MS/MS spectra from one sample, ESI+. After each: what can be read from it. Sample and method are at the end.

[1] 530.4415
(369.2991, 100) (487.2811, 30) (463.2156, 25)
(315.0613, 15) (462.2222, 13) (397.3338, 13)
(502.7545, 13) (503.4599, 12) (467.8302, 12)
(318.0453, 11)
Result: Ion formula probably C30H60NO6+. Eluted at 5.2 min. Energy setting: 23.

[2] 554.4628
(537.4371, 100)[C29H61O8+ (loss of NH3)] (133.0854, 88) (89.0597, 76)
(177.1122, 44) (327.2025, 29) (322.7078, 19)
(344.0882, 19) (232.2732, 18) (95.9953, 17)
Result: [M+NH4]+ of C29H60O8; a weak lead is CCCCCCCCCCCCCCCOCCOCCOCCOCCOCCOCCOCCO or something close to it. Class: Organooxygen compounds. Eluted at 5.3 min. Energy setting: 23.
Chance of each structure for C29H60O8 [M+NH4]+: CCCCCCCCCCCCCCCOCCOCCOCCOCCOCCOCCOCCO 0.50; CC(C)CCCC(C)CCCC(C)CCOCCOCCOCCOCCOCCOCCOCCO 0.05; other 0.45

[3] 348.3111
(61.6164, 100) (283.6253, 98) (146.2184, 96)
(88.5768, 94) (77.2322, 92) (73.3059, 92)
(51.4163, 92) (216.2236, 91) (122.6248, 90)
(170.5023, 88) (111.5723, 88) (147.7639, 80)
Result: Ion formula probably C19H42NO4+. This ion alone may not settle the call. Much of the strong signal is not assigned to this ion. Eluted at 5.2 min. Energy setting: 23.

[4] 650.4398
(184.0732, 100)[C5H15NO4P+] (650.4383, 30)[precursor]
Result: Probably PC 25:1;O, C33H64NO9P, as [M+H]+. Eluted at 5.2 min. Energy setting: 23.

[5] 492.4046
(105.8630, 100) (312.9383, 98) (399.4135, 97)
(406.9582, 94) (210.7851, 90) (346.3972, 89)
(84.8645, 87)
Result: Ion formula probably C30H54NO4+. This scan alone may not settle the call. Much of the strong signal is not assigned to this ion. Eluted at 5.2 min. Energy setting: 23.

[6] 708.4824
(184.0734, 100)[C5H15NO4P+] (676.4531, 42)[C35H67NO9P+ (loss of CH4O)] (202.0888, 15)
(642.3460, 11) (185.0767, 9) (139.0723, 8)
(89.9475, 8) (237.2283, 8) (91.1203, 8)
(370.9502, 8) (180.8143, 8)
Result: Ion formula probably C36H71NO10P+. This scan alone may not settle the call. Eluted at 5.2 min. Energy setting: 23.

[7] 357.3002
(265.2517, 100)[C18H33O+ (loss of C3H8O3)] (287.0068, 98) (247.2422, 92)[C18H31+]
(239.2375, 87)[C16H31O+] (95.0855, 71)[C7H11+] (137.1316, 71)[C10H17+]
(136.1405, 66) (253.9175, 66)
Result: Likely formula C21H40O4 ([M+H]+, ion C21H41O4+). Eluted at 5.3 min. Energy setting: 23.

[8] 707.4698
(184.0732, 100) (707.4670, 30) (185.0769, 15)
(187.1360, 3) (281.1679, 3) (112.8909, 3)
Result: Probably PS 30:1, C36H68NO10P, as [M+H]+. The selected precursor is its M+1 isotope peak. Eluted at 5.3 min. Energy setting: 23.

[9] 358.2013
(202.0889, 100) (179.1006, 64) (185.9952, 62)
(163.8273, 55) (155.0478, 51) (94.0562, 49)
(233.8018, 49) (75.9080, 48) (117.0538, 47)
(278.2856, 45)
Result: Ion formula probably C21H28NO4+. Eluted at 5.3 min. Energy setting: 23.

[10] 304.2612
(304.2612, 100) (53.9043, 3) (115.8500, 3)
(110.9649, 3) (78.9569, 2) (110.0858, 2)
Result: The ion is C18H35NNaO+. This ion alone may not settle the call. Eluted at 5.2 min. Energy setting: 23.

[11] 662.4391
(184.0732, 100)[C5H15NO4P+] (662.4371, 21)[precursor] (521.4219, 8)
(482.5710, 4) (251.7515, 3) (244.9091, 3)
(112.9239, 3)
Result: Ion formula probably C34H65NO9P+. Eluted at 5.3 min. Energy setting: 23.

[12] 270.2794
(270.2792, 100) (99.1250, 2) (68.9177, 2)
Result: Ion formula probably C17H36NO+. This scan alone may not settle the call. Eluted at 5.3 min. Energy setting: 23.

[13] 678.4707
(184.0732, 100)[C5H15NO4P+] (678.4702, 40)[precursor]
Result: Ion formula probably C35H69NO9P+. This scan alone may not settle the call. Eluted at 5.3 min. Energy setting: 23.

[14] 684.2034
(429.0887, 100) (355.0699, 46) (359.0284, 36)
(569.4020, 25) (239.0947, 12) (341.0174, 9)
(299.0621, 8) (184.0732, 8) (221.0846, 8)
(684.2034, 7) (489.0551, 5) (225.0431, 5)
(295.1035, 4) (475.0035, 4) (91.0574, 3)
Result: Reads as siloxane background ion. Eluted at 5.3 min. Energy setting: 23.

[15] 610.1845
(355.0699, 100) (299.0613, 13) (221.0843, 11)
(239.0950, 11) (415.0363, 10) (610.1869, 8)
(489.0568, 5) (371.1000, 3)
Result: Reads as siloxane background ion. Eluted at 5.3 min. Energy setting: 23.

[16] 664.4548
(184.0733, 100)[C5H15NO4P+] (664.4542, 35)[precursor]
Result: Ion formula probably C34H67NO9P+. Eluted at 5.2 min. Energy setting: 23.
Chance of each structure for C34H67NO9P [M]+: CCCCCCCCCCCCCCCC(=O)OCCC(COP(=O)(O)OCC[N+](C)(C)C)OC(=O)CCCCCCCC=O 0.15; other 0.85

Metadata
Organism or sample type: Homo sapiens
MS platform: Thermo Orbitrap Exploris 240
This injection: material: cultured fibroblast cells; strain: HFF-hTERT fibroblasts; time: 48 hours post infection; treatment: mock infection; sample source: Primary human fibroblast cells (HFF)
Data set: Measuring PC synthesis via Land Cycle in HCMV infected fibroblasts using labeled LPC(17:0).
